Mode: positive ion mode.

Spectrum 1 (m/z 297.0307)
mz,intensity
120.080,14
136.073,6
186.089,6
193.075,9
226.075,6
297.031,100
Ion formula C13H10N2NaO3S+; adduct and structure open. A better scan would help confirm this. Eluted at 3.0 min.

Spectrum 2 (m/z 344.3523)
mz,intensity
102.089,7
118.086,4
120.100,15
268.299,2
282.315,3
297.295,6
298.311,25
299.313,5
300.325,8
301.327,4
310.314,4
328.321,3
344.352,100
Tentatively hexadecyl-bis(2-hydroxyethyl)-methylazanium, CCCCCCCCCCCCCCCC[N+](C)(CCO)CCO or a related isomer (C21H46NO2, [M]+). Class: Organonitrogen compounds. A better scan would help confirm this. Confidence 0.59. Eluted at 7.9 min.
Candidates for C21H46NO2 [M]+, with the chance of each: hexadecyl-bis(2-hydroxyethyl)-methylazanium, CCCCCCCCCCCCCCCC[N+](C)(CCO)CCO 59%; not listed 41%
Annotated peaks: m/z 118.086 C5H12NO2+; m/z 120.100 C5H14NO2+; m/z 268.299 C18H38N+; m/z 282.315 C19H40N+; m/z 298.311 C19H40NO+; m/z 300.325 C19H42NO+; m/z 310.314 C20H40NO+; m/z 328.321 C20H42NO2+; m/z 344.352 C21H46NO2+ precursor

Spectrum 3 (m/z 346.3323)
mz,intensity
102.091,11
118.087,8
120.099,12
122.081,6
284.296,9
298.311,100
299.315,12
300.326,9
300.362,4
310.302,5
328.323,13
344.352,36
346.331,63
Likely formula C20H43NO3 ([M+H]+, ion C20H44NO3+). Confidence 0.74. Eluted at 7.9 min.
Candidates for C20H43NO3 [M+H]+, with the chance of each: N,N-bis(2-hydroxyethyl)hexadecan-1-amine oxide, CCCCCCCCCCCCCCCC[N+]([O-])(CCO)CCO 46%; not listed 54%
Annotated peaks: m/z 102.091 C5H12NO+; m/z 118.087 C5H12NO2+; m/z 122.081 C4H12NO3+; m/z 284.296 C18H38NO+; m/z 298.311 C19H40NO+; m/z 300.326 C19H42NO+; m/z 328.323 C20H42NO2+; m/z 346.331 C20H44NO3+ precursor

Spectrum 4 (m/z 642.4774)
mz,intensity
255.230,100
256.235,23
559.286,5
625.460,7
[M+NH4]+ of C32H64O11; probably CCCCCCCCCCCCCC(=O)OCCOCCOCCOCCOCCOCCOCCOCCOCCO or a near isomer. Class: Fatty Acyls. Confidence 0.72. Eluted at 9.1 min.
Candidates for C32H64O11 [M+NH4]+, with the chance of each: CCCCCCCCCCCCCC(=O)OCCOCCOCCOCCOCCOCCOCCOCCOCCO 72%; not listed 28%
Annotated peaks: m/z 255.230 C16H31O2+

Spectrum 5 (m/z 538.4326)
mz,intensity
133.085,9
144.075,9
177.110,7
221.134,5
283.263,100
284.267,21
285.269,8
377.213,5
[M+NH4]+ of C28H56O8; probably CCCCCCCCCCCCCCCC(=O)OCCOCCOCCOCCOCCOCCO or a near isomer. Class: Fatty Acyls. Confidence 0.71. Eluted at 10.1 min.
Candidates for C28H56O8 [M+NH4]+, with the chance of each: CCCCCCCCCCCCCCCC(=O)OCCOCCOCCOCCOCCOCCO 71%; not listed 29%
Annotated peaks: m/z 221.134 C17H17+; m/z 283.263 C18H35O2+

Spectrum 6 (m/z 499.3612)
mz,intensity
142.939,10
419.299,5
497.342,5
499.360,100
Ion formula probably C26H52NaO7+. A better scan would help confirm this. Eluted at 10.2 min.

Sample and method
Study organism: Homo sapiens
Mass spectrometer: maXis
Run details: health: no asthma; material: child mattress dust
Data set: Mattress Dust
